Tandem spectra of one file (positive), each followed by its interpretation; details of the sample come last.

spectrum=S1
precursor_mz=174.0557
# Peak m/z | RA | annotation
128.050 | 100 | C9H6N+ (CH2O2 lost)
146.060 | 80 | C9H8NO+ (CO lost)
129.050 | 25 | 
101.041 | 24 | 
132.046 | 22 | C8H6NO+ (C2H2O lost)
104.051 | 18 | C7H6N+ (C3H2O2 lost)
150.057 | 13 | 
117.055 | 12 | 
134.061 | 12 | 
131.074 | 11 | 
97.059 | 11 | 
110.059 | 11 | 
91.054 | 11 | C7H7+ (C3HNO2 lost)
102.030 | 11 | 
115.055 | 11 | C9H7+ (CHNO2 lost)
116.050 | 10 | C8H6N+ (C2H2O2 lost)
133.060 | 10 | 
139.009 | 10 | 
111.079 | 10 | 
147.028 | 10 | 
103.055 | 10 | C8H7+ (C2HNO2 lost)
90.905 | 9 | 
94.857 | 9 | 
148.028 | 9 | 
129.080 | 9 | 
148.992 | 9 | 
171.095 | 9 | 
113.066 | 8 | 
$$$$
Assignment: Likely formula C10H7NO2 ([M+H]+, ion C10H8NO2+). RT 184 s.
Possible structures for C10H7NO2 [M+H]+ (probability): 2-quinolinecarboxylic acid, O=C(O)c1ccc2ccccc2n1: 0.22; 1-Nitroso-2-naphthol, O=Nc1c(O)ccc2ccccc12: 0.09; other: 0.69

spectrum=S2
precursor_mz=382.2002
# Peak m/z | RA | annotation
223.109 | 100 | C11H15N2O3+
136.076 | 93 | C8H10NO+
178.088 | 40 | C10H12NO2+
120.083 | 33 | 
160.078 | 22 | 
224.112 | 14 | 
137.080 | 11 | 
135.069 | 8 | 
380.195 | 8 | 
110.070 | 7 | 
233.167 | 7 | C14H21N2O+
179.087 | 6 | C14H11+
215.140 | 6 | C10H19N2O3+
121.069 | 5 | 
295.168 | 5 | C15H23N2O4+ (C3H5NO2 lost)
119.051 | 5 | 
129.104 | 5 | 
169.104 | 5 | 
132.084 | 5 | 
103.054 | 4 | C8H7+
275.109 | 4 | 
280.139 | 4 | 
145.063 | 4 | 
246.088 | 4 | 
155.081 | 4 | 
166.127 | 4 | 
146.063 | 4 | 
121.081 | 4 | 
$$$$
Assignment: Likely formula C18H27N3O6 ([M+H]+, ion C18H28N3O6+). RT 187 s.
Possible structures for C18H27N3O6 [M+H]+ (probability): Ser-Tyr-Leu, CC(C)CC(NC(=O)C(Cc1ccc(O)cc1)NC(=O)C(N)CO)C(=O)O: 0.08; Ser-Tyr-Ile, CCC(C)C(NC(=O)C(Cc1ccc(O)cc1)NC(=O)C(N)CO)C(=O)O: 0.07; Tyr-Ser-Leu, CC(C)CC(NC(=O)C(CO)NC(=O)C(N)Cc1ccc(O)cc1)C(=O)O: 0.03; other: 0.82

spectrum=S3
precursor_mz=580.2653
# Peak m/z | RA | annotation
120.081 | 100 | C8H10N+
334.141 | 43 | C16H20N3O5+
187.071 | 23 | C5H9N5O3+•
247.133 | 21 | C15H19O3+
219.148 | 18 | 
121.086 | 15 | 
387.205 | 12 | 
136.075 | 12 | C8H10NO+
188.071 | 12 | C11H10NO2+
235.110 | 12 | C12H15N2O3+
201.120 | 11 | 
263.100 | 10 | C8H15N4O6+
148.059 | 10 | 
288.125 | 9 | 
205.099 | 9 | C11H13N2O2+
362.164 | 9 | 
141.067 | 9 | C6H9N2O2+
438.151 | 8 | C19H24N3O9+
171.110 | 8 | 
103.056 | 8 | 
159.081 | 8 | C11H11O+
243.131 | 8 | C6H19N4O6+
335.148 | 8 | C13H23N2O8+
215.140 | 8 | C10H19N2O3+
102.053 | 8 | 
150.058 | 7 | 
223.110 | 7 | 
395.082 | 7 | 
$$$$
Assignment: Best ion formula, uncertain: C26H38N5O10+. RT 189 s.
Possible structures for C26H37N5O10 [M+H]+ (probability): CC(C)CC(NC(=O)CN)C(=O)NC(Cc1ccccc1)C(=O)NC(CCC(=O)O)C(=O)NC(CC(=O)O)C(=O)O: 0.06; CC(C)C(NC(=O)C(Cc1ccccc1)NC(=O)C(CCC(=O)O)NC(=O)CN)C(=O)NC(CCC(=O)O)C(=O)O (in silico): 0.05; CC(C)C(NC(=O)C(CCC(=O)O)NC(=O)C(Cc1ccccc1)NC(=O)C(CCC(=O)O)NC(=O)CN)C(=O)O (in silico): 0.03; other: 0.86

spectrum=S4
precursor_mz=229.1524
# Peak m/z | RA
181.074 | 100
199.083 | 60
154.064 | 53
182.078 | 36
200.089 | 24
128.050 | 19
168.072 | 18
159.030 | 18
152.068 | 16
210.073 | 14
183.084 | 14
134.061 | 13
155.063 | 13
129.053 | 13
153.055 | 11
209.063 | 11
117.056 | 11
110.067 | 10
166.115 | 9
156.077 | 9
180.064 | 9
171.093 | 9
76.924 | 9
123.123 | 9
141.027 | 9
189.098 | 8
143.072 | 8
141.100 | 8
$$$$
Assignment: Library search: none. No confident formula. RT 194 s.

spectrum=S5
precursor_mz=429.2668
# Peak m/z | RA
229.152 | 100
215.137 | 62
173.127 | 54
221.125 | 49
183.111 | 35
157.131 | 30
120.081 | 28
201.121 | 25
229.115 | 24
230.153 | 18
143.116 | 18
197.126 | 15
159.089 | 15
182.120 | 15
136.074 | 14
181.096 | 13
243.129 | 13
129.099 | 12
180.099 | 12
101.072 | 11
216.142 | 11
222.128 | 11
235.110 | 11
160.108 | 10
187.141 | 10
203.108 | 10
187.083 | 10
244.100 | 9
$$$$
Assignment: The ion at 215.137 would be the monomer if this is a proton-bound dimer. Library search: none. No confident formula. Small ions: 160.108 C6H14N3O2+, 120.081 C8H10N+, 101.072 C4H9N2O+. Often a marker: 120.081 (phenylalanine immonium); isomers are possible. RT 195 s.

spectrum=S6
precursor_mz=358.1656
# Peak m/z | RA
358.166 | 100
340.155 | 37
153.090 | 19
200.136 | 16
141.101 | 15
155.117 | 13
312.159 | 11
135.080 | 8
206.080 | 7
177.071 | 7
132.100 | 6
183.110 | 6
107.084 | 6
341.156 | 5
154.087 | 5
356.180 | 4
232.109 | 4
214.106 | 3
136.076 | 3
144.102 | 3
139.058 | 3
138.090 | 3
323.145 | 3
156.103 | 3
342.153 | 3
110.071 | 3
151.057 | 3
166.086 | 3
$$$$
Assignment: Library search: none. No confident formula. Precursor loses H2O to 340.155, CH2O2 to 312.159. RT 199 s.

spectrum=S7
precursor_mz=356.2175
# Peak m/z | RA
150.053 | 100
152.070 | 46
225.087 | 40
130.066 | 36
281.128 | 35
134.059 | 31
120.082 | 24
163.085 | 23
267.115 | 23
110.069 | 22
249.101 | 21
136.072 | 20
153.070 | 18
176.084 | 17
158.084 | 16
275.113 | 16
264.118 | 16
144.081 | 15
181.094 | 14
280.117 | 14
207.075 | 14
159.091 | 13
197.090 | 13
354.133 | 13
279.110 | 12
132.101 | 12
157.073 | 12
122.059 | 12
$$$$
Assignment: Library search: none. No confident formula. Small ions: 130.066 C9H8N+, 120.082 C8H10N+. Often a marker: 130.066 (indole methylene), 120.082 (phenylalanine immonium); isomers are possible. RT 208 s.

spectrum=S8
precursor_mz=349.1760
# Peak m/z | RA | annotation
349.176 | 100 | C18H25N2O5+ precursor
249.123 | 77 | C13H17N2O3+
149.070 | 18 | 
250.126 | 9 | 
120.080 | 5 | 
225.167 | 5 | 
178.098 | 5 | 
183.152 | 4 | 
110.071 | 4 | 
242.195 | 3 | 
203.117 | 3 | 
331.162 | 3 | 
188.145 | 3 | 
215.135 | 3 | 
101.061 | 3 | 
129.102 | 3 | 
136.072 | 3 | 
289.155 | 3 | 
192.109 | 3 | 
187.144 | 3 | 
332.165 | 3 | 
166.098 | 3 | 
161.070 | 3 | 
347.167 | 3 | 
184.106 | 3 | 
270.192 | 3 | 
99.056 | 2 | 
190.083 | 2 | 
$$$$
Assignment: Best ion formula, uncertain: C18H25N2O5+. This scan alone may not settle the call. RT 211 s.

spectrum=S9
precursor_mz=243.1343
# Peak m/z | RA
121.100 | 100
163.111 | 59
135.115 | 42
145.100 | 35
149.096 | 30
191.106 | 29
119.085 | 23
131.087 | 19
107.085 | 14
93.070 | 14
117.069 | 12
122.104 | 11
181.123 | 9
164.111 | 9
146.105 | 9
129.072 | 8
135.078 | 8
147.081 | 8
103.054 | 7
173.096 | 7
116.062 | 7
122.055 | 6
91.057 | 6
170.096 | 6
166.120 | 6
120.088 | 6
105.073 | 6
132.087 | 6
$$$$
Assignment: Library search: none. No confident formula. Small ions: 119.085 C9H11+, 93.070 C7H9+. RT 212 s.

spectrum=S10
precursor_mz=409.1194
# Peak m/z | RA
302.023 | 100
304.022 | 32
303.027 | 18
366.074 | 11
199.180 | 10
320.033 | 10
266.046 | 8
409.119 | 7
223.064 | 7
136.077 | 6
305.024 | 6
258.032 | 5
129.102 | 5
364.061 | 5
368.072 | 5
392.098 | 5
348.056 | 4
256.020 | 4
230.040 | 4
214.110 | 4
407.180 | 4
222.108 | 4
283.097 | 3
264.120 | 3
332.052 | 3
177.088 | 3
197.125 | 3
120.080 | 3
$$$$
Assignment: Best ion formula, uncertain: C19H22ClN2O6+. Much of the strong signal is not assigned to this ion. RT 215 s.

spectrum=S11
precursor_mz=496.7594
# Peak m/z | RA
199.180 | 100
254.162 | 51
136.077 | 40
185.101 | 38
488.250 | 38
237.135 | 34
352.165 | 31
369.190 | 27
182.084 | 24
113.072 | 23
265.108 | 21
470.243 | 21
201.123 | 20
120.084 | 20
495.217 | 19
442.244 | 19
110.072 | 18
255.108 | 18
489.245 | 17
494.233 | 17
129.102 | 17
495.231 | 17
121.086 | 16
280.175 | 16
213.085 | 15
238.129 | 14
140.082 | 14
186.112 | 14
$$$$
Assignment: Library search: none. No confident formula. Small ions: 140.082 C6H10N3O+, 136.077 C8H10NO+, 121.086 C5H13O3+, 113.072 C5H9N2O+. Often a marker: 136.077 (tyrosine immonium); isomers are possible. RT 216 s.

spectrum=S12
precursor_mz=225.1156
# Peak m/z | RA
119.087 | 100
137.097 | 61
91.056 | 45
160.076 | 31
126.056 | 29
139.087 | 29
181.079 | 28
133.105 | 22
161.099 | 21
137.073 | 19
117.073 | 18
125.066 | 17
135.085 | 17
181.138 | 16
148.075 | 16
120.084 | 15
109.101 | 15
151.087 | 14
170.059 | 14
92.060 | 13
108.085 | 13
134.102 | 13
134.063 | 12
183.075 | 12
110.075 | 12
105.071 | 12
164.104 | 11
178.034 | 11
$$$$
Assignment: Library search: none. No confident formula. Precursor loses CH2O2 + H2O to 161.099. Small ions: 119.087 C9H11+, 109.101 C8H13+, 105.071 C8H9+. RT 219 s.

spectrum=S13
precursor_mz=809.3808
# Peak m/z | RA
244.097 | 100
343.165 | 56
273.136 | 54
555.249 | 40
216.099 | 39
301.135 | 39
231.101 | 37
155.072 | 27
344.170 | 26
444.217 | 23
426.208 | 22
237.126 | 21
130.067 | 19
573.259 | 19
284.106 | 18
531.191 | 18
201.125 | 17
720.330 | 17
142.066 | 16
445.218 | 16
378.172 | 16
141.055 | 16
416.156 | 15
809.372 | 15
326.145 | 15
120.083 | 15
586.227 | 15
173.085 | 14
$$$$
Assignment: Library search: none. No confident formula. Small ions: 155.072 C8H11O3+, 142.066 C10H8N+. RT 224 s.

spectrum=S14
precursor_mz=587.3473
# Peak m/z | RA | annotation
357.180 | 100 | 
201.124 | 62 | C9H17N2O3+
228.138 | 53 | 
245.116 | 52 | C11H13N6O+
185.167 | 40 | 
183.116 | 36 | 
213.161 | 35 | C11H21N2O2+
339.171 | 35 | C17H25NO6+•
211.111 | 29 | C13H13N3+•
197.130 | 28 | C10H17N2O2+
101.072 | 28 | C4H9N2O+
243.135 | 26 | 
155.073 | 22 | C11H9N+•
215.143 | 21 | 
244.096 | 20 | 
214.160 | 19 | C15H20N+
231.171 | 19 | C11H23N2O3+
340.162 | 16 | 
229.121 | 15 | C11H13N6+
186.123 | 15 | 
164.073 | 15 | 
341.223 | 15 | C18H31NO5+•
136.079 | 14 | 
242.154 | 14 | C16H20NO+
216.101 | 13 | 
358.185 | 13 | 
312.159 | 12 | 
199.183 | 12 | 
$$$$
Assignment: Likely formula C26H46N6O9 ([M+H]+, ion C26H47N6O9+). Class: Carboxylic acids and derivatives. This scan alone may not settle the call. RT 225 s.

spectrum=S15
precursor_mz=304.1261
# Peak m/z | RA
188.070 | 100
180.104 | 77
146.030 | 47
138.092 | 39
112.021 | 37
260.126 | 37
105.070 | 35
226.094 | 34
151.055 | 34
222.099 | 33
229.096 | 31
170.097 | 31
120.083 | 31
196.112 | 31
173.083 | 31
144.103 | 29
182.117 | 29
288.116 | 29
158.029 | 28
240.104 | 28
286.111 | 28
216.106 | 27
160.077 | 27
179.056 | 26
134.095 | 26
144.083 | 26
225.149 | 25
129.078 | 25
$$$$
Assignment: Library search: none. No confident formula. Small ions: 144.103 C7H14NO2+, 105.070 C8H9+. RT 226 s.

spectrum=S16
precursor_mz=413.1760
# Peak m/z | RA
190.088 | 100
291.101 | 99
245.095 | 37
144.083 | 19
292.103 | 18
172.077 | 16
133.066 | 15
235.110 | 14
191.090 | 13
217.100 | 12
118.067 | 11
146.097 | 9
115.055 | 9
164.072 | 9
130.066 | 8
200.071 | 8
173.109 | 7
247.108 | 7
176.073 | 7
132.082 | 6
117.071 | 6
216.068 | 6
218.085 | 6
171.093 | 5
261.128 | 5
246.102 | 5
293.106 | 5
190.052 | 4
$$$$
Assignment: Likely formula C22H24N2O6 ([M+H]+, ion C22H25N2O6+). RT 228 s.

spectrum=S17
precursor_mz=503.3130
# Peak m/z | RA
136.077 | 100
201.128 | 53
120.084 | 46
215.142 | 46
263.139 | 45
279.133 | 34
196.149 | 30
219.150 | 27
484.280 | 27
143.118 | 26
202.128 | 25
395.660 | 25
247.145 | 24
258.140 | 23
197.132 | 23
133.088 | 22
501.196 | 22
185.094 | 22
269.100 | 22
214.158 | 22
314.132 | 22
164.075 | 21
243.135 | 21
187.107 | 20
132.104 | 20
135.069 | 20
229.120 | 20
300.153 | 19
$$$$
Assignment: Best ion formula, uncertain: C22H47O12+. This scan alone may not settle the call. Much of the strong signal is not assigned to this ion. RT 228 s.

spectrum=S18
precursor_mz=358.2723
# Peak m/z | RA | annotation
199.182 | 100 | C11H23N2O+
245.188 | 31 | C12H25N2O3+
227.175 | 20 | C12H23N2O2+
200.186 | 17 | 
146.059 | 17 | 
311.114 | 13 | 
130.065 | 11 | C9H8N+
120.081 | 9 | C8H10N+
356.205 | 8 | 
285.168 | 7 | 
180.100 | 6 | C5H14N3O4+
255.077 | 6 | 
188.069 | 6 | 
301.066 | 6 | 
356.153 | 6 | 
254.092 | 6 | 
199.228 | 6 | 
96.044 | 6 | C5H6NO+
174.096 | 6 | 
227.103 | 5 | 
343.129 | 5 | 
225.072 | 5 | 
221.138 | 5 | 
136.114 | 5 | 
226.122 | 5 | 
209.072 | 5 | 
265.032 | 5 | 
313.153 | 5 | 
$$$$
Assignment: Likely formula C18H35N3O4 ([M+H]+, ion C18H36N3O4+). RT 240 s.
Possible structures for C18H35N3O4 [M+H]+ (probability): Leu-leu-leu, CC(C)CC(N)C(=O)NC(CC(C)C)C(=O)NC(CC(C)C)C(=O)O: 0.22; Ile-Ile-Ile, CCC(C)C(N)C(=O)NC(C(=O)NC(C(=O)O)C(C)CC)C(C)CC: 0.11; Leu-Ile-Ile, CCC(C)C(NC(=O)C(NC(=O)C(N)CC(C)C)C(C)CC)C(=O)O: 0.07; Leu-Leu-Ile, CCC(C)C(NC(=O)C(CC(C)C)NC(=O)C(N)CC(C)C)C(=O)O: 0.04; Ile-Ile-Leu, CCC(C)C(N)C(=O)NC(C(=O)NC(CC(C)C)C(=O)O)C(C)CC: 0.03; other: 0.53

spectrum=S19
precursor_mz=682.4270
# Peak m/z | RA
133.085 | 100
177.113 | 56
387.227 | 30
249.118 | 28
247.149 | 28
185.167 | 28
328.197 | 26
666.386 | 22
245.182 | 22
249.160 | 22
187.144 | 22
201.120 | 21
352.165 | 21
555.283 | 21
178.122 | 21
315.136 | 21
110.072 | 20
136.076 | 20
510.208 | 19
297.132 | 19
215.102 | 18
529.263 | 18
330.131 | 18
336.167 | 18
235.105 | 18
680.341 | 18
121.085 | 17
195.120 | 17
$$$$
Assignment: Best ion formula, uncertain: C29H64NO16+. This spectrum alone may not be enough to confirm it. RT 243 s.

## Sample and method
Organism or sample type: Homo sapiens
Mass spectrometer: maXis
Study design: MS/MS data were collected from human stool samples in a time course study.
Material: stool
Method: maXis instrument, MS/MS
Project: Human Stool Study from Human Stool
Keywords: Human, Time Course, Stool
MassIVE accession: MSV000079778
